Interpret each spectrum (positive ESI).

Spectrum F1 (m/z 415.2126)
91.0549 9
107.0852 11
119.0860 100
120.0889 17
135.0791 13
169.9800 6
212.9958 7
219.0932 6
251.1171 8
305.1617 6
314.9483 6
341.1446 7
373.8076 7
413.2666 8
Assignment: C24H31O6+; most likely C24H30O6 as [M+H]+. No structure assigned. Estimated probability 0.78. Observed at 5.5 min.
Annotated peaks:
- 119.0860 = C9H11+
- 107.0852 = C8H11+
- 91.0549 = C7H7+

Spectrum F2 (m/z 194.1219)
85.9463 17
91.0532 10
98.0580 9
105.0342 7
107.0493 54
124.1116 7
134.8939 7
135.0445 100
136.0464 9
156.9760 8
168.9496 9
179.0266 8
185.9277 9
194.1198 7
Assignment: Unknown. Observed at 5.6 min.

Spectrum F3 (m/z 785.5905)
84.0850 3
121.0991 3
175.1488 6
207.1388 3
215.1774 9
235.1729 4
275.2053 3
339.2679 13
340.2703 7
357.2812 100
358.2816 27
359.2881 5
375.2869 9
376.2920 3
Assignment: Tentative composition C48H81O8+. This scan alone may not settle the call. Observed at 5.9 min.

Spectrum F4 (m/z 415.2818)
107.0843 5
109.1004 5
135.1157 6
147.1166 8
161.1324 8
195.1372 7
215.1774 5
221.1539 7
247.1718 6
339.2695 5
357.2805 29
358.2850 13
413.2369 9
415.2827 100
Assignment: Ion formula C24H40NaO4+; adduct and structure open. Class: Steroids and steroid derivatives. Possibly formed in the source. Estimated probability 1.00. Observed at 6.0 min.
Annotated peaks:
- 415.2827 = C24H40NaO4+ (precursor)
- 339.2695 = C24H35O+ loss of H5NaO3
- 221.1539 = C14H21O2+ loss of C10H19NaO2
- 195.1372 = C12H19O2+
- 161.1324 = C12H17+
- 147.1166 = C11H15+
- 109.1004 = C8H13+

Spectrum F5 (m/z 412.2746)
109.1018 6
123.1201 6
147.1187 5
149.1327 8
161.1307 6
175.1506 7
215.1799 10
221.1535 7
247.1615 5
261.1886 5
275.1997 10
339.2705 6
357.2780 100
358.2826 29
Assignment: By mass alone: 149.1327 C11H17+, 109.1018 C8H13+. Observed at 6.0 min.

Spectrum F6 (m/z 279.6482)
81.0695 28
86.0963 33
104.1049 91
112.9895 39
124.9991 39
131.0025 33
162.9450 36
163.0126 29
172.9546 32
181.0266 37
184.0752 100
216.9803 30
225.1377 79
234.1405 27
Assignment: Unassigned. Observed at 6.0 min.

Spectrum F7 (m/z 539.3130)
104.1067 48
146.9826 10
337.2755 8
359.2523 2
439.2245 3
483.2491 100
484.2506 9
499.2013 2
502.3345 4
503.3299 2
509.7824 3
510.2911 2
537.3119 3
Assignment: Losses from the precursor: C4H8 to 483.2491. By mass alone: 104.1067 C5H14NO+. Commonly read as 104.1067 (choline), though other structures fit. Observed at 6.1 min.

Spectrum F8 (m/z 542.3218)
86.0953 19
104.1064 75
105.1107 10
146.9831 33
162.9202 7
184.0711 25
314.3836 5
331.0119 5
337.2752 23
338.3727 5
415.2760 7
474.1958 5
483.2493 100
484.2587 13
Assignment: A weak lead: LPC 18:2, C26H50NO7P, [M+Na]+. This scan alone may not settle the call. Estimated probability 0.52. Observed at 6.1 min.
Annotated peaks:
- 483.2493 = C23H41NaO7P+ loss of C3H9N
- 337.2752 = C21H37O3+
- 104.1064 = C5H14NO+

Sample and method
Source: Catabacter hongkongensis
MS platform: maXis
Sample metadata: extract: methanol; material: bacterial culture; medium: fecal culture medium with bile salts; time: 72 h anaerobic incubation; method: polar C18 reverse phase, positive ESI, maXis Q-ToF; strain: Catabacter hongkongensis AB8_9
Data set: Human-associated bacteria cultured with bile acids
